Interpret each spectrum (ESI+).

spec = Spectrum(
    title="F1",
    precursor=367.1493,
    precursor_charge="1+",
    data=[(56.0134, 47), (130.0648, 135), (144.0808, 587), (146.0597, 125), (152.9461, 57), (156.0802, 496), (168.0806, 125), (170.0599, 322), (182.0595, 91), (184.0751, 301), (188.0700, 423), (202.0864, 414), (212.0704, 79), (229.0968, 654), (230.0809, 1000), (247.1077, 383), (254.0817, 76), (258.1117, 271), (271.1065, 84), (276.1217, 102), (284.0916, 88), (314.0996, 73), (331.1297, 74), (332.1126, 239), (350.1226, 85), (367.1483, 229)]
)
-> Losses from the precursor: H2O + NH3 to 332.1126. Ranked ion formulas (unconfirmed): C17H23N2O7+ 0.88. The first would be C17H22N2O7 as [M+H]+. Under C17H23N2O7+: fragment formulas: 350.1226 C17H20NO7+, 332.1126 C17H18NO6+, 284.0916 C16H14NO4+, 276.1217 C15H18NO4+, 271.1065 C15H15N2O3+, 258.1117 C15H16NO3+, 254.0817 C15H12NO3+, 247.1077 C13H15N2O3+, 230.0809 C13H12NO3+, 229.0968 C13H13N2O2+, 202.0864 C12H12NO2+, 188.0700 C11H10NO2+, 184.0751 C12H10NO+, 182.0595 C12H8NO+, 170.0599 C11H8NO+, 168.0806 C12H10N+, 156.0802 C11H10N+, 146.0597 C9H8NO+, 144.0808 C10H10N+, 130.0648 C9H8N+, 56.0134 C2H2NO+. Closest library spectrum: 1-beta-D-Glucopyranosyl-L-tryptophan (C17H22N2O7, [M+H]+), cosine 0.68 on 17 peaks; too weak to name it. Eluted at 0.4 min.

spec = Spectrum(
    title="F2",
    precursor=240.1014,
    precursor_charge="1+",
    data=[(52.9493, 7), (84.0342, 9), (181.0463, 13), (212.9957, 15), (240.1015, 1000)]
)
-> Tentative composition C15H14NO2+. Eluted at 0.5 min.

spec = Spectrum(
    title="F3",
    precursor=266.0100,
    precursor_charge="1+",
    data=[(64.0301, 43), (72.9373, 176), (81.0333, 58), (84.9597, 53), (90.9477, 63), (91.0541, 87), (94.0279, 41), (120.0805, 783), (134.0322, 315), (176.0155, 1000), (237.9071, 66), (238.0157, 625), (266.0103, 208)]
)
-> Probably not a sample metabolite as such: iron adduct ion, FeC10H12NO4+. This scan alone may not settle the call. Estimated probability 0.72. Eluted at 0.5 min.

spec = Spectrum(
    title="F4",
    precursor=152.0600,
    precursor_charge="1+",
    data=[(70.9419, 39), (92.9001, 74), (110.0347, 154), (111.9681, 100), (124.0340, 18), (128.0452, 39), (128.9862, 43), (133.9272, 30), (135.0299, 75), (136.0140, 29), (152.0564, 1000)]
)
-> Formula: undetermined. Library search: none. Eluted at 0.5 min.

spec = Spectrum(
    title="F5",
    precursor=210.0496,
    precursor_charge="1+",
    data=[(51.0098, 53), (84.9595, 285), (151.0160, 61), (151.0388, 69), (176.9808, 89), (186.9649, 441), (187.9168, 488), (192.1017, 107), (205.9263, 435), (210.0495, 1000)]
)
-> Reads as inorganic or metal-containing ion. Estimated probability 0.80. Eluted at 0.5 min.

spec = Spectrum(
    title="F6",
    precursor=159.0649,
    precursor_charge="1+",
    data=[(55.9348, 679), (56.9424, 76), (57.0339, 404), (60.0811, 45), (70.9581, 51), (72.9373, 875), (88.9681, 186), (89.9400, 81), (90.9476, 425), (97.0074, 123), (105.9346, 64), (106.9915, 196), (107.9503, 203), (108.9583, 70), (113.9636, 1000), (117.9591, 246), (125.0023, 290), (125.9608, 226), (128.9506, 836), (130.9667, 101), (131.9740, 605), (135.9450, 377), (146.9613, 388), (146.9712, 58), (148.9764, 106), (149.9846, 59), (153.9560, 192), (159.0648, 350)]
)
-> Tentative composition C7H11O4+. This scan alone may not settle the call. Much of the strong signal is not assigned to this ion. Eluted at 0.5 min.

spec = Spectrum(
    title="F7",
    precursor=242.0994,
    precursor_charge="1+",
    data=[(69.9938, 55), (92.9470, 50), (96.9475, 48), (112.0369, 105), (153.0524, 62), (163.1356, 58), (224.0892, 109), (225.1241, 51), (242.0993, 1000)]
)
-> Tentatively pantothenic acid, CC(C)(CO)C(O)C(=O)NCCC(=O)O (C9H17NO5, [M+Na]+). Estimated probability 0.62. Eluted at 0.6 min.
Fragment ions: 112.0369: C3H7NNaO2+; 153.0524: C6H10NaO3+ (C3H7NO2 lost); 224.0892: C9H15NNaO4+ (H2O lost); 242.0993: precursor
Chance of each structure for C9H17NO5 [M+Na]+: 62% pantothenic acid, CC(C)(CO)C(O)C(=O)NCCC(=O)O; 38% something else

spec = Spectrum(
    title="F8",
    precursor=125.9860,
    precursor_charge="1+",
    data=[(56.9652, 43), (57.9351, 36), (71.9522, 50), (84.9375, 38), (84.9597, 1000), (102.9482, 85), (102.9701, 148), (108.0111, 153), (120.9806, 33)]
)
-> Reads as inorganic or metal-containing ion. Estimated probability 0.80. Eluted at 0.6 min.

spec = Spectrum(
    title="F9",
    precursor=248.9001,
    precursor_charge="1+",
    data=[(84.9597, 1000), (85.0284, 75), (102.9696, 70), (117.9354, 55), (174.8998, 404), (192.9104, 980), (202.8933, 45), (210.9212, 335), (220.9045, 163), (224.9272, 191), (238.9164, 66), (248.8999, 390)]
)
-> Reads as inorganic or metal-containing ion. Estimated probability 0.80. Eluted at 0.6 min.

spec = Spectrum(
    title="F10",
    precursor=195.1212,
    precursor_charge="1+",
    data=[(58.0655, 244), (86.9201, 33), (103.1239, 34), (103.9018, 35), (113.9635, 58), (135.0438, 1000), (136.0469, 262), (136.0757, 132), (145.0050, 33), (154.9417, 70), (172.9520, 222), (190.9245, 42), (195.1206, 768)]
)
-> Ion C11H16NO2+, likely [M]+ of C11H16NO2; structure open. What was isolated is the M+1 isotope of that ion. Estimated probability 0.78. Eluted at 0.6 min.

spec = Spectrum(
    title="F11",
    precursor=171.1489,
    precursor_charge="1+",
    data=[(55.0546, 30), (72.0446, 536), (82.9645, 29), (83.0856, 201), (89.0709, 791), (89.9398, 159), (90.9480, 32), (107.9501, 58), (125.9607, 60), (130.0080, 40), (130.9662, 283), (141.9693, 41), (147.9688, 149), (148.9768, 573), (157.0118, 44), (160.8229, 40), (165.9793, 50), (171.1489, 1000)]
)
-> Tentatively 3-Cyclohexyl-1,1-dimethylurea, CN(C)C(=O)NC1CCCCC1 (C9H18N2O, [M+H]+). Estimated probability 0.59. Eluted at 0.6 min.
Fragment ions: 72.0446: C3H6NO+ (C6H13N lost); 83.0856: C6H11+ (C3H8N2O lost); 89.0709: C3H9N2O+ (C6H10 lost); 171.1489: precursor
Chance of each structure for C9H18N2O [M+H]+: 59% 3-Cyclohexyl-1,1-dimethylurea, CN(C)C(=O)NC1CCCCC1; 41% something else

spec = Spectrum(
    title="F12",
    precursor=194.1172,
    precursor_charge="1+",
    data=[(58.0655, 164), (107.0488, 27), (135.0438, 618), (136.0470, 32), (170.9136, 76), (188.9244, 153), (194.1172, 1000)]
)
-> [M]+ of C11H16NO2; a weak lead is (4-carboxyphenyl)methyl-trimethylazanium, C[N+](C)(C)Cc1ccc(C(=O)O)cc1 or something close to it. Class: Benzene and substituted derivatives. Estimated probability 0.52. Eluted at 0.6 min.
Fragment ions: 58.0655: C3H8N+; 107.0488: C7H7O+ (C4H9NO lost); 135.0438: C8H7O2+ (C3H9N lost); 194.1172: precursor
Chance of each structure for C11H16NO2 [M]+: 39% (4-carboxyphenyl)methyl-trimethylazanium, C[N+](C)(C)Cc1ccc(C(=O)O)cc1; 3% (3-carboxyphenyl)methyl-trimethylazanium, C[N+](C)(C)Cc1cccc(C(=O)O)c1; 58% something else

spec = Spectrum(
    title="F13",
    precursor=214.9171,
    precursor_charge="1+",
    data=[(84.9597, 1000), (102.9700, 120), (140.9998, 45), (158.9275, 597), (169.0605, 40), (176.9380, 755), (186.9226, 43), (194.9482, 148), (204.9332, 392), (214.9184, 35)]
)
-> Reads as inorganic or metal-containing ion. Estimated probability 0.80. Eluted at 0.6 min.

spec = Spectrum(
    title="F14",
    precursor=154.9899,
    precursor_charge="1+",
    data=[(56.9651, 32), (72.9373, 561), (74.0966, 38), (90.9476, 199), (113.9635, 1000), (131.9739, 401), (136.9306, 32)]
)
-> Reads as inorganic or metal-containing ion. Estimated probability 0.80. Eluted at 0.6 min.

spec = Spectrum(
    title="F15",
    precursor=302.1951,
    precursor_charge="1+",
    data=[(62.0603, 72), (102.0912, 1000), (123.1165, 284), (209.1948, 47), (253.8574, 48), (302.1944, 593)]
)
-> Ion C15H28NO5+, likely [M+H]+ of C15H27NO5; structure open. Estimated probability 0.86. Eluted at 0.6 min.
Fragment ions: 62.0603: C2H8NO+; 102.0912: C5H12NO+; 123.1165: C9H15+; 302.1944: precursor
Chance of each structure for C15H27NO5 [M+H]+: 51% CC1(C)CC(OC(=O)CCC(=O)O)CC(C)(C)N1CCO; 49% something else

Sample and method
Species: Mus musculus
Acquired on: Q Exactive
Preparation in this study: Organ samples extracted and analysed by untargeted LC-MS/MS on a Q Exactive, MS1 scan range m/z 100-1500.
Sex: female
Material: lung
Dataset: ABX 3D Mouse Plates 22-28
